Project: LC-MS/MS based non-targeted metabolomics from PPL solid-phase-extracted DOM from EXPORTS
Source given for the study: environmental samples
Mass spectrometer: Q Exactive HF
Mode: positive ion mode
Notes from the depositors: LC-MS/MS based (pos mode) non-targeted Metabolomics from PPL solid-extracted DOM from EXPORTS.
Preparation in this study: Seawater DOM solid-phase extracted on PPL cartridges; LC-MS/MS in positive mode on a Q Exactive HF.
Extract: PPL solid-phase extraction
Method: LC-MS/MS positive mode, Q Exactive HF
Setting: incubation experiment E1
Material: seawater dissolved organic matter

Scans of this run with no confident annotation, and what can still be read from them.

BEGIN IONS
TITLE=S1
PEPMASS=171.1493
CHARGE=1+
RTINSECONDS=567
55.0549 99 C4H7+
58.0658 62 C3H8N+
72.0450 939 C3H6NO+
83.0862 265 C6H11+
89.0715 999 C3H9N2O+
89.9403 45
130.9672 51
143.0852 87
148.9770 148
156.0936 249
171.1495 909 C9H19N2O+ (precursor)
END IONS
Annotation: [M+H]+ of C9H18N2O; best candidate, uncertain: 3-Cyclohexyl-1,1-dimethylurea, CN(C)C(=O)NC1CCCCC1.
Possible structures for C9H18N2O [M+H]+ (probability): 3-Cyclohexyl-1,1-dimethylurea, CN(C)C(=O)NC1CCCCC1, p=0.55; none of these, p=0.45

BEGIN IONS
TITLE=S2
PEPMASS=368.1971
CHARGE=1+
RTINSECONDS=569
60.9552 56
74.0969 247 C4H12N+
81.0703 84 C6H9+
95.0855 61 C7H11+
109.1026 59
127.9482 60
181.0650 999 C13H9O+
218.2346 260
303.3335 83
END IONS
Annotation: Ion formula probably C21H26N3O3+.

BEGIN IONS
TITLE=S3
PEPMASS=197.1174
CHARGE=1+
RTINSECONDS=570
57.0706 729 C4H9+
71.0499 65 C4H7O+
81.0340 102 C5H5O+
95.0496 164 C6H7O+
95.0862 72 C7H11+
97.0289 566 C5H5O2+
99.0445 235 C5H7O2+
107.0859 41 C8H11+
109.1017 91 C8H13+
113.0598 76 C6H9O2+
123.0443 364 C7H7O2+
137.0961 96 C9H13O+
141.0548 999 C7H9O3+
141.0909 54 C8H13O2+
151.1119 281 C10H15O+
179.1068 635 C11H15O2+
182.1087 51
197.1170 446 C11H17O3+ (precursor)
END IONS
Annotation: Likely formula C11H16O3 ([M+H]+, ion C11H17O3+).

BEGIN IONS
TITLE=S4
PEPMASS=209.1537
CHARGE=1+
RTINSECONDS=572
57.0705 62 C4H9+
69.0704 79 C5H9+
85.0289 115 C4H5O2+
93.0699 68 C7H9+
95.0858 70 C7H11+
107.0854 93 C8H11+
117.9599 163
121.1012 69 C9H13+
135.1166 60 C10H15+
135.9695 61
149.1329 51 C11H17+
166.0775 49
167.0858 59
179.0851 77
181.1004 94
191.1426 59
194.1079 110
209.1530 999 C13H21O2+ (precursor)
END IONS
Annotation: Ion formula C13H21O2+; adduct and structure open.

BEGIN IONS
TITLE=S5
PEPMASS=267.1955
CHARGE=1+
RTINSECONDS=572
57.0706 826 C4H9+
69.0704 70 C5H9+
81.0703 123 C6H9+
83.0498 77 C5H7O+
93.0703 71 C7H9+
95.0858 161 C7H11+
109.0652 251 C7H9O+
109.1014 87 C8H13+
119.0854 71 C9H11+
127.0754 102 C7H11O2+
137.0598 81 C8H9O2+
169.1012 100 C13H13+
193.1219 119 C12H17O2+
197.1329 69 C15H17+
211.1115 74
211.1321 999
221.1320 114
225.1272 133
END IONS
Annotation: Likely formula C16H26O3 ([M+H]+, ion C16H27O3+).

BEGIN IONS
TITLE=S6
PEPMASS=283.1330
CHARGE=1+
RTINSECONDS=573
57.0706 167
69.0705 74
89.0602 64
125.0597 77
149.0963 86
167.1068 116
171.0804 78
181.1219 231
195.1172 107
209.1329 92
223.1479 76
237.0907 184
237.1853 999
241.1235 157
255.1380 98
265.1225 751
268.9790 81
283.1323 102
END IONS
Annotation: Likely formula C18H18O3 ([M+H]+, ion C18H19O3+).

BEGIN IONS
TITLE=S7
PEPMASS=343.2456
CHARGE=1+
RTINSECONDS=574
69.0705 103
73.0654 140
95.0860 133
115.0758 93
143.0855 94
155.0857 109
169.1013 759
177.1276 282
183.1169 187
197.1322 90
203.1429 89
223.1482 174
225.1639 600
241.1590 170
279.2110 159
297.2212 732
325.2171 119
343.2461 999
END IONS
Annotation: Ion formula C17H36NaO5+; adduct and structure open. Another ion of the same compound would help confirm this.

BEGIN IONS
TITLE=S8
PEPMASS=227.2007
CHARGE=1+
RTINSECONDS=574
55.0550 290 C4H7+
67.0549 390 C5H7+
69.0705 498 C5H9+
71.0499 246 C4H7O+
81.0705 560 C6H9+
83.0862 399 C6H11+
93.0705 261 C7H9+
95.0860 999 C7H11+
97.1015 155 C7H13+
100.1125 419
107.0860 249 C8H11+
109.1016 733 C8H13+
121.1014 232 C9H13+
135.1167 329
157.1014 153
171.1172 155
209.0965 228
227.2001 877 C14H27O2+ (precursor)
END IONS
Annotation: Likely formula C14H26O2 ([M+H]+, ion C14H27O2+).
Possible structures for C14H26O2 [M+H]+ (probability): oxacyclopentadecan-8-one, O=C1CCCCCCCOCCCCCC1, p=0.06; 14-hydroxytetradec-9-en-2-one, CC(=O)CCCCCCC=CCCCCO, p=0.05; tetradeca-5,9-diene-1,14-diol, OCCCCC=CCCC=CCCCCO, p=0.04; none of these, p=0.85
